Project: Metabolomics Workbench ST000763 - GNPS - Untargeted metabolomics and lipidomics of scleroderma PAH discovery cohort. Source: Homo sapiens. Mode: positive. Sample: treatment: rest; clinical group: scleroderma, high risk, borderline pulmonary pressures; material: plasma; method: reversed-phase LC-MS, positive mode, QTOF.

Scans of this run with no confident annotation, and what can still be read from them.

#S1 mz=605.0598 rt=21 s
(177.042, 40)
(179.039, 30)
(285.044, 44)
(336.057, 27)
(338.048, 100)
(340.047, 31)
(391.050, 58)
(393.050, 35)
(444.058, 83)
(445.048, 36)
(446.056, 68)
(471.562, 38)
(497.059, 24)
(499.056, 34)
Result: Reads as inorganic or metal-containing ion. A better scan would help confirm this. Estimated probability 0.58.

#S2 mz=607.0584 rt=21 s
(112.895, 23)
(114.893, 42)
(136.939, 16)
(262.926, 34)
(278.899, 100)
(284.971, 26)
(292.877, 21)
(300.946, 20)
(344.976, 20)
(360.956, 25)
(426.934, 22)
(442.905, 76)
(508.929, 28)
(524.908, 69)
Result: Reads as inorganic or metal-containing ion. Estimated probability 0.80.

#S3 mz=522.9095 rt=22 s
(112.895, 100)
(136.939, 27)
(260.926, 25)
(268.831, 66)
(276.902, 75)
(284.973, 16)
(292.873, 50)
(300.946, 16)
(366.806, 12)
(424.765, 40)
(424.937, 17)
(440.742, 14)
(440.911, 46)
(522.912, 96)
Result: Reads as inorganic or metal-containing ion. Estimated probability 0.80.

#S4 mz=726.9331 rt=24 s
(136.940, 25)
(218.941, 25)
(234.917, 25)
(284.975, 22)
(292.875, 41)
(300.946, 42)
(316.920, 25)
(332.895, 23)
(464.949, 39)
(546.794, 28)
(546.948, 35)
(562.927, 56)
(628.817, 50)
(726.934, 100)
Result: Likely salt cluster ion: C14H24O18PNa6K2+. Estimated probability 0.54.

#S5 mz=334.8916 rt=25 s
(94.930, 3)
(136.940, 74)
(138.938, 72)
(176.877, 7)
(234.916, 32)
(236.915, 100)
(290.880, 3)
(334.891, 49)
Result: Reads as inorganic or metal-containing ion. Estimated probability 0.80.

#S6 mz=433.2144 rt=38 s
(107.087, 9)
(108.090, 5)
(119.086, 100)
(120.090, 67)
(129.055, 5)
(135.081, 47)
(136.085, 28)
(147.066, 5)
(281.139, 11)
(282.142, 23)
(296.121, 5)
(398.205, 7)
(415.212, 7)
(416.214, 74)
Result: Low-mass fragments fit 135.081 C9H11O+, 129.055 C6H9O3+, 119.086 C9H11+. No confident formula. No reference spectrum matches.

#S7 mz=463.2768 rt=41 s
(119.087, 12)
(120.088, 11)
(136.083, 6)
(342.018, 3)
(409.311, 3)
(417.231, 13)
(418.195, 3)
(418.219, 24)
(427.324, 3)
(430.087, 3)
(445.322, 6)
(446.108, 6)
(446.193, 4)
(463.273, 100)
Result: Losses from the precursor: C2H7N to 418.219. No confident formula. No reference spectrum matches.

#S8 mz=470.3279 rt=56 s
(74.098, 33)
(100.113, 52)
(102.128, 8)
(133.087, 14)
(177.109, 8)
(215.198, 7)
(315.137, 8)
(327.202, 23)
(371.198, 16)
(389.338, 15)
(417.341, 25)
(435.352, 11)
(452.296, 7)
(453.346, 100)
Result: Low-mass fragments fit 133.087 C6H13O3+, 102.128 C6H16N+, 100.113 C6H14N+. No confident formula. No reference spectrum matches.

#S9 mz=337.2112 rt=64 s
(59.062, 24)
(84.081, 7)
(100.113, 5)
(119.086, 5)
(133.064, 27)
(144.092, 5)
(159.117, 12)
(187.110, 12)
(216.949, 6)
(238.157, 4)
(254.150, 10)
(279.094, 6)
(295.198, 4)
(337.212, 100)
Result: Low-mass fragments fit 159.117 C12H15+, 119.086 C9H11+, 84.081 C5H10N+. No confident formula. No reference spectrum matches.

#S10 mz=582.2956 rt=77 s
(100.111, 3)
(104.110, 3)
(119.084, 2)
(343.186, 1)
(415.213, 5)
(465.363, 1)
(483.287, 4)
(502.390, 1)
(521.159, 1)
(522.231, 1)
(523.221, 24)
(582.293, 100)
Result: Losses from the precursor: C3H9N to 523.221. Tentative composition C28H50KNO7P+. Another ion of the same compound would help confirm this. Estimated probability 0.52.

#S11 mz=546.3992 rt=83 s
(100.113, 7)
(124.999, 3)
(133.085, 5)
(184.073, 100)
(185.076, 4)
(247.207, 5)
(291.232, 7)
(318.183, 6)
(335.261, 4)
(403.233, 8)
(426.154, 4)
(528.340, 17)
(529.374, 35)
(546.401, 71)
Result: Losses from the precursor: NH3 to 529.374. Low-mass fragments fit 100.113 C6H14N+. No confident formula. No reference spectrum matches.

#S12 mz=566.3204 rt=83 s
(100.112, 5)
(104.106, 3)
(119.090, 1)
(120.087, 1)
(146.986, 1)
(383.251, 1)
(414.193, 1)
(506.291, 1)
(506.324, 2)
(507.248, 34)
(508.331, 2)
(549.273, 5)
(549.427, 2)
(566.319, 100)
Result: Losses from the precursor: C3H9N to 507.248. Likely formula C28H50NO7P ([M+Na]+, ion C28H50NNaO7P+). Likely class: Glycerophospholipids. Estimated probability 0.73.

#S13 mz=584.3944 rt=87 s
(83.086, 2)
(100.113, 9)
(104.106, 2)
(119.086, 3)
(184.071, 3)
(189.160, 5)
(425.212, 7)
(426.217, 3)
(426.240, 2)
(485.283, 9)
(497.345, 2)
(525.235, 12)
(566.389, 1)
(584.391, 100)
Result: Low-mass fragments fit 119.086 C9H11+, 100.113 C6H14N+, 83.086 C6H11+. No confident formula. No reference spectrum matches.

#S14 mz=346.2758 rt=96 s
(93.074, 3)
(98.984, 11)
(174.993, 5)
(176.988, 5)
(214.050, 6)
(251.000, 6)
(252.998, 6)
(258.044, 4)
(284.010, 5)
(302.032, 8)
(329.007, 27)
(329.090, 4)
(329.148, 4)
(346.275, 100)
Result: No confident formula. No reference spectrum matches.

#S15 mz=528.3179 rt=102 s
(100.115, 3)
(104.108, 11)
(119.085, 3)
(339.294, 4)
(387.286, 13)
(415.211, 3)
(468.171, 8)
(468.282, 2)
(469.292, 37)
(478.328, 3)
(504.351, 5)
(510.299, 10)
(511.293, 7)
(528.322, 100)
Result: Losses from the precursor: NH3 to 511.293. Low-mass fragments fit 119.085 C9H11+, 104.108 C5H14NO+. No confident formula. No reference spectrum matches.

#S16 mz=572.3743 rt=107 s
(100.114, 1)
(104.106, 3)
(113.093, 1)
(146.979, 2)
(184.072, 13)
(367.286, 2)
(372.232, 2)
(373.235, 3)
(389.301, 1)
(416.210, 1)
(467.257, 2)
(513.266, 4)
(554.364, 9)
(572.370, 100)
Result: Losses from the precursor: H2O to 554.364. Tentatively the lipid LPC 22:4 (C30H54NO7P, [M+H]+). Estimated probability 0.56.

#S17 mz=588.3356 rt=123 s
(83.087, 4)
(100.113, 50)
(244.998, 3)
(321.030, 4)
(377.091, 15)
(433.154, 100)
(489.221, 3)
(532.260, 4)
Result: Low-mass fragments fit 100.113 C6H14N+. Ranked ion formulas (unconfirmed): C33H50NO6S+, score 0.15. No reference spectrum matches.

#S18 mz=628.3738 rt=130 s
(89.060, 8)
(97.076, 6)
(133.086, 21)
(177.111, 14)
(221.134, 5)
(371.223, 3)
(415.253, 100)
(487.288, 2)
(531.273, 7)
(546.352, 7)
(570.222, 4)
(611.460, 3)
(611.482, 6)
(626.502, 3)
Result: Low-mass fragments fit 97.076 C5H9N2+, 89.060 C4H9O2+. No confident formula. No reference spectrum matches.

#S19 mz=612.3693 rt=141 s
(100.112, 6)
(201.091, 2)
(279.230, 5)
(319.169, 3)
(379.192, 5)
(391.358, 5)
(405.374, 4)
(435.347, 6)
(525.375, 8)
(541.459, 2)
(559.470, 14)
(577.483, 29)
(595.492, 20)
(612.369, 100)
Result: Low-mass fragments fit 100.112 C6H14N+. No confident formula. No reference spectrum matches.

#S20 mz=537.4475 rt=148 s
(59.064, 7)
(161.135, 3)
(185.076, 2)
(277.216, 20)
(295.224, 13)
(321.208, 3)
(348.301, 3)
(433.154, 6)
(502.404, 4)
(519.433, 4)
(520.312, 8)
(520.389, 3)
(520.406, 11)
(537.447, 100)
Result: Ion formula C28H61N2O7+; adduct and structure open. Another ion of the same compound would help confirm this.

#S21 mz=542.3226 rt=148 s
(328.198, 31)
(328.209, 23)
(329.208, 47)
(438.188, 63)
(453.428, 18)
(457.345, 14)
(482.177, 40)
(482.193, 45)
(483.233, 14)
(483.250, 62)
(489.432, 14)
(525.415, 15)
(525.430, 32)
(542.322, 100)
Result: Losses from the precursor: C3H9N to 483.250. Tentative composition C26H50NNaO7P+. This spectrum alone may not be enough to confirm it.

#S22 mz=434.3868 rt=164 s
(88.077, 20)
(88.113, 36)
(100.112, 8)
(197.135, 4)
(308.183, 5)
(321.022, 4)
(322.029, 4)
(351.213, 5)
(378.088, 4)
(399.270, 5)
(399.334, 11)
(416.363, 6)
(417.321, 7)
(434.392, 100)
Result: Low-mass fragments fit 100.112 C6H14N+, 88.113 C5H14N+. No confident formula. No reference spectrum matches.

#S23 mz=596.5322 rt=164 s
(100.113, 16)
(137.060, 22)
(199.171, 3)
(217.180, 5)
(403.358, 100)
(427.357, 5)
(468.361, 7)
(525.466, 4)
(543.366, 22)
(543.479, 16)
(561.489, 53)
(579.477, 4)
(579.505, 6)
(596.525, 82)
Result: Low-mass fragments fit 100.113 C6H14N+. Ranked ion formulas (unconfirmed): C35H70N3O4+, score 0.17. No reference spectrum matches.

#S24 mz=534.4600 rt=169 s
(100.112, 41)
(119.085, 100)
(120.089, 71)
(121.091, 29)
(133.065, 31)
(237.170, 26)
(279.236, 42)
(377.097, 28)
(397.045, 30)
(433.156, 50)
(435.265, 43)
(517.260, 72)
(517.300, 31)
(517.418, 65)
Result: Low-mass fragments fit 119.085 C9H11+, 100.112 C6H14N+. No confident formula. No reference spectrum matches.

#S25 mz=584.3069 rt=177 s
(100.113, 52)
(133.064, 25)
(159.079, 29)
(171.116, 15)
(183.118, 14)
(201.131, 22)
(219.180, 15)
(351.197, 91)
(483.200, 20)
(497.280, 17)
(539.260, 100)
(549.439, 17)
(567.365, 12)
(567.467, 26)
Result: Low-mass fragments fit 100.113 C6H14N+. No confident formula. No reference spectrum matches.

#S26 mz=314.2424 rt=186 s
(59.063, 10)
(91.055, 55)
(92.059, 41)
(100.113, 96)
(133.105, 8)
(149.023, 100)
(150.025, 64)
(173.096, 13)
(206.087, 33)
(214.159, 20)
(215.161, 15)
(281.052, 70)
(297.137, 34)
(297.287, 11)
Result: Low-mass fragments fit 100.113 C6H14N+, 91.055 C7H7+. No confident formula. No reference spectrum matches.

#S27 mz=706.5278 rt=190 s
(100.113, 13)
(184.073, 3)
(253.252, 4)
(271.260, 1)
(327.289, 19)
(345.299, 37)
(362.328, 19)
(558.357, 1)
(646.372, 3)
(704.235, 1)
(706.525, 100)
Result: Low-mass fragments fit 100.113 C6H14N+. Ranked ion formulas (unconfirmed): C41H72NO8+, score 0.47. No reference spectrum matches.

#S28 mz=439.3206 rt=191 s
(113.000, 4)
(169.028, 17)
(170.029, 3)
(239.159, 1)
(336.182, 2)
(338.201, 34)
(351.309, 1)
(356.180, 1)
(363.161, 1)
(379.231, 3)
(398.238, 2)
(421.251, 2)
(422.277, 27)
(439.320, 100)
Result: Tentative composition C22H48O6P+.

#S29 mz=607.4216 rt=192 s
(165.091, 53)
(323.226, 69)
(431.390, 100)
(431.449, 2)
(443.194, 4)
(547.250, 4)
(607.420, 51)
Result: Losses from the precursor: C6H8O6 to 431.390. Tentative composition C35H59O8+. Another ion of the same compound would help confirm this. Estimated probability 0.56.
